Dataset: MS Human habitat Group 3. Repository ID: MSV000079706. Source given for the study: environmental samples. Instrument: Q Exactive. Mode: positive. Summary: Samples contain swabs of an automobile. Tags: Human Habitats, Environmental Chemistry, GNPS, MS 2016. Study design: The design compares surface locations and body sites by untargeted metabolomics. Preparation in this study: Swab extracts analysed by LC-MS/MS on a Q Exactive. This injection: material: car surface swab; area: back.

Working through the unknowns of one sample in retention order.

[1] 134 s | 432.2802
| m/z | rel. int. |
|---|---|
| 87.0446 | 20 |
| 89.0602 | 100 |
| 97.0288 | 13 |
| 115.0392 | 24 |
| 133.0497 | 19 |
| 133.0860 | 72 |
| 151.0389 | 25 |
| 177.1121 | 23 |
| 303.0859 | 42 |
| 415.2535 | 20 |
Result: Likely Nonaethylene glycol, OCCOCCOCCOCCOCCOCCOCCOCCOCCO (C18H38O10, [M+NH4]+). Class: Organooxygen compounds.
Structure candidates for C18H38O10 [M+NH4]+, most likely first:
- Nonaethylene glycol, OCCOCCOCCOCCOCCOCCOCCOCCOCCO (74%)
- none of these (26%)
Peaks:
- m/z 415.2535 C18H39O10+
- m/z 151.0389 C8H7O3+
- m/z 133.0497 C5H9O4+
- m/z 115.0392 C5H7O3+
- m/z 97.0288 C5H5O2+
- m/z 89.0602 C4H9O2+ (piece *CCOCCO)
- m/z 87.0446 C4H7O2+

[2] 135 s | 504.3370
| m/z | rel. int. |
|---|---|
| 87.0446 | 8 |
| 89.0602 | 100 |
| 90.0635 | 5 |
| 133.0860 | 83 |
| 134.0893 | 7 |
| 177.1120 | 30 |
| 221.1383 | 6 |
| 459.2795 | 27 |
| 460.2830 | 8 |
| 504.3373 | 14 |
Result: Tentatively CCOCCOCCOCCOCCOCCOCCOCCOCCOCCOCCO (C22H46O11, [M+NH4]+). Class: Organooxygen compounds.
Structure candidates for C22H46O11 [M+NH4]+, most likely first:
- CCOCCOCCOCCOCCOCCOCCOCCOCCOCCOCCO (64%)
- OCCOCCOCCOCCOCCCCOCCOCCOCCOCCOCCO (3%)
- none of these (33%)
Peaks:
- m/z 504.3373 C22H50NO11+ (precursor)
- m/z 459.2795 C20H43O11+
- m/z 221.1383 C10H21O5+
- m/z 89.0602 C4H9O2+
- m/z 87.0446 C4H7O2+

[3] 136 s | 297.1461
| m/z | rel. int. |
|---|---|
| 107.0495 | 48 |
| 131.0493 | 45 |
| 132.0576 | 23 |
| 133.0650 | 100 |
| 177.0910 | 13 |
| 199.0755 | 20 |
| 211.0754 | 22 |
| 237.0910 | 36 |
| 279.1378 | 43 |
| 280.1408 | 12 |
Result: Tentative formulas, best first: C12H26O6P+, score 0.81; C17H22NaO3+, score 0.13. If right, neutral C12H25O6P, [M+H]+. If C12H26O6P+: fragments: 177.0910 C11H13O2+, 133.0650 C9H9O+, 131.0493 C9H7O+, 107.0495 C7H7O+.

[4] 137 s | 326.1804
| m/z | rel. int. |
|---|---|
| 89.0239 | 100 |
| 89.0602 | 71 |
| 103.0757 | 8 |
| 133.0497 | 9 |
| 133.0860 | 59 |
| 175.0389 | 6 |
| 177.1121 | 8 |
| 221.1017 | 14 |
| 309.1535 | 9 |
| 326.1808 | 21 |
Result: Likely 1,3,6,9,12,15,18-heptaoxacycloicosan-2-one, O=C1OCCOCCOCCOCCOCCOCCO1 (C13H24O8, [M+NH4]+).
Structure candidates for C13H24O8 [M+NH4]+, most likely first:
- 1,3,6,9,12,15,18-heptaoxacycloicosan-2-one, O=C1OCCOCCOCCOCCOCCOCCO1 (70%)
- none of these (30%)
Peaks:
- m/z 326.1808 C13H28NO8+ (precursor)
- m/z 221.1017 C9H17O6+
- m/z 175.0389 C10H7O3+
- m/z 133.0497 C5H9O4+
- m/z 103.0757 C5H11O2+
- m/z 89.0602 C4H9O2+
- m/z 89.0239 C3H5O3+

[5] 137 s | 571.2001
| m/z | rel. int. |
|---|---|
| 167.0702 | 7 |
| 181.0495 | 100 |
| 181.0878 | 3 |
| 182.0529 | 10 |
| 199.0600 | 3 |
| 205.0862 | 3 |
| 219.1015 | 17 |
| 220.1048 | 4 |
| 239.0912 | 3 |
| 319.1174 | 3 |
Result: Tentative composition C26H35O14+.
Peaks:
- m/z 219.1015 C13H15O3+
- m/z 181.0495 C9H9O4+
- m/z 167.0702 C9H11O3+

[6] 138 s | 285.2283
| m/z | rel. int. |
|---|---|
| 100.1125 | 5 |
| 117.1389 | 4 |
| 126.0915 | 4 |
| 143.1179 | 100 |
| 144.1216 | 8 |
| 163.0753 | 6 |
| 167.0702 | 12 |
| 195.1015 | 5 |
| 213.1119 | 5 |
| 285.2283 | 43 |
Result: The ion at 143.1179 would be the monomer if this is a proton-bound dimer. By mass alone: 143.1179 C7H15N2O+. Tentative formulas, best first: C14H29N4O2+, score 0.08.

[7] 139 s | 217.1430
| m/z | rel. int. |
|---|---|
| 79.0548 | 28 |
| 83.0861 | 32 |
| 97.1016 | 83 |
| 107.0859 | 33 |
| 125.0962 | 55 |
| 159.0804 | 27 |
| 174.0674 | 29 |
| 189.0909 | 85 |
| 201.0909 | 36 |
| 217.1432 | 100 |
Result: C11H21O4+; most likely C11H20O4 as [M+H]+. No structure assigned.
Peaks:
- m/z 217.1432 C11H21O4+ (precursor)
- m/z 125.0962 C8H13O+
- m/z 107.0859 C8H11+
- m/z 97.1016 C7H13+
- m/z 83.0861 C6H11+
- m/z 79.0548 C6H7+

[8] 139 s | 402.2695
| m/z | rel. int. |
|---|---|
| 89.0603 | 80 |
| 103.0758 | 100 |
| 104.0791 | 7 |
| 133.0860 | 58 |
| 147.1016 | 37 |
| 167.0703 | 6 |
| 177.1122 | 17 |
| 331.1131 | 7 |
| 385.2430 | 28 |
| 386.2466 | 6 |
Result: Likely COCCOCCOCCOCCOCCOCCOCCOCCO (C17H36O9, [M+NH4]+). Class: Organooxygen compounds.
Structure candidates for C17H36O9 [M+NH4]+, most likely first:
- COCCOCCOCCOCCOCCOCCOCCOCCO (77%)
- none of these (23%)
Peaks:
- m/z 385.2430 C17H37O9+
- m/z 167.0703 C9H11O3+
- m/z 147.1016 C7H15O3+ (piece *CCOCCOCCOC)
- m/z 103.0758 C5H11O2+ (piece *CCOCCOC)
- m/z 89.0603 C4H9O2+

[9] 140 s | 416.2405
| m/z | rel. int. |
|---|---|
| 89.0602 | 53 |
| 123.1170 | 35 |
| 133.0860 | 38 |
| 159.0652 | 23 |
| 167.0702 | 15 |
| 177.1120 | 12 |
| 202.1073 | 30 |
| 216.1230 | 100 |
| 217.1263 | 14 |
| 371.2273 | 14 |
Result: By mass alone: 123.1170 C9H15+, 89.0602 C4H9O2+. Possible markers: 89.0602 (polyethylene glycol unit).

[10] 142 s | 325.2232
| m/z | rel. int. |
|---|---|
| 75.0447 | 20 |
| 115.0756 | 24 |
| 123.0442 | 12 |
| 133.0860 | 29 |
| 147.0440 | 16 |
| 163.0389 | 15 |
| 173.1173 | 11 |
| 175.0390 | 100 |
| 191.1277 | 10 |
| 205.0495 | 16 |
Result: Tentative composition C15H33O7+. This scan alone may not settle the call.

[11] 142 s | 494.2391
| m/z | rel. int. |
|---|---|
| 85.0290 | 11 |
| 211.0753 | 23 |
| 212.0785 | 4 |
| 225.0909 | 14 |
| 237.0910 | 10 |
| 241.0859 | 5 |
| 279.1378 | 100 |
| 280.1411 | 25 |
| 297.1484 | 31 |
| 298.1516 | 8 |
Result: C25H36NO9+; most likely C25H32O9 as [M+NH4]+. No structure assigned.

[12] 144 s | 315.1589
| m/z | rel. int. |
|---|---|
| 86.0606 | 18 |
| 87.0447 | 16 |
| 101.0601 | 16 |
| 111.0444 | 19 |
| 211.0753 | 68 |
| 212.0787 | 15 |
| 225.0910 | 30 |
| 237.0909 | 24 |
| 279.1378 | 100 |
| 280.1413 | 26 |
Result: Ion formula C19H23O4+; adduct and structure open. This scan alone may not settle the call.
Peaks:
- m/z 279.1378 C19H19O2+
- m/z 237.0909 C16H13O2+
- m/z 225.0910 C15H13O2+
- m/z 211.0753 C14H11O2+
- m/z 111.0444 C6H7O2+
- m/z 101.0601 C5H9O2+
- m/z 87.0447 C4H7O2+

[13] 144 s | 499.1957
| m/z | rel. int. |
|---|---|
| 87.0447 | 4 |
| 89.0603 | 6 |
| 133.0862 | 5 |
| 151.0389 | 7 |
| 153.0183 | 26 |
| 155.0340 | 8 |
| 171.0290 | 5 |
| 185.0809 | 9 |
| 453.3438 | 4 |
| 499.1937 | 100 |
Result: C25H32NaO9+; most likely C25H32O9 as [M+Na]+. No structure assigned. Another ion of the same compound would help confirm this.
Peaks:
- m/z 499.1937 C25H32NaO9+ (precursor)
- m/z 185.0809 C9H13O4+
- m/z 171.0290 C7H7O5+
- m/z 155.0340 C7H7O4+
- m/z 153.0183 C7H5O4+
- m/z 151.0389 C8H7O3+
- m/z 89.0603 C4H9O2+
- m/z 87.0447 C4H7O2+

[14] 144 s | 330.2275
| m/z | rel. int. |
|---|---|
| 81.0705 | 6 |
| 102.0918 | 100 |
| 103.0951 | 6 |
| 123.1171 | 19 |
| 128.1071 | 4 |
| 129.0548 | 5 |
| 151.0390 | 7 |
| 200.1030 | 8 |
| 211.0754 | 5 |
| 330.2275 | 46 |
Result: C17H32NO5+; most likely C17H31NO5 as [M+H]+. No structure assigned. Class: Fatty Acyls.
Structure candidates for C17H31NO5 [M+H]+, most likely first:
- CCOC(=O)CCC(=O)OC1CC(C)(C)N(CCO)C(C)(C)C1 (in silico) (20%)
- CCOC(=O)CCC(=O)OC(C)N1C(C)(C)CC(O)CC1(C)C (3%)
- none of these (77%)
Peaks:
- m/z 330.2275 C17H32NO5+ (precursor)
- m/z 151.0390 C8H7O3+
- m/z 129.0548 C6H9O3+
- m/z 128.1071 C7H14NO+
- m/z 123.1171 C9H15+
- m/z 102.0918 C5H12NO+
- m/z 81.0705 C6H9+

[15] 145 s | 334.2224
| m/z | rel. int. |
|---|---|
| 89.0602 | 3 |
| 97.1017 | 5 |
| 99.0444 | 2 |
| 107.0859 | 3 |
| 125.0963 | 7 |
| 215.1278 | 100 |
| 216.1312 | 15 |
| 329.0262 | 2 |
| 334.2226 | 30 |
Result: Ion formula C16H32NO6+; adduct and structure open. This scan alone may not settle the call.
Peaks:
- m/z 334.2226 C16H32NO6+ (precursor)
- m/z 215.1278 C11H19O4+
- m/z 125.0963 C8H13O+
- m/z 97.1017 C7H13+
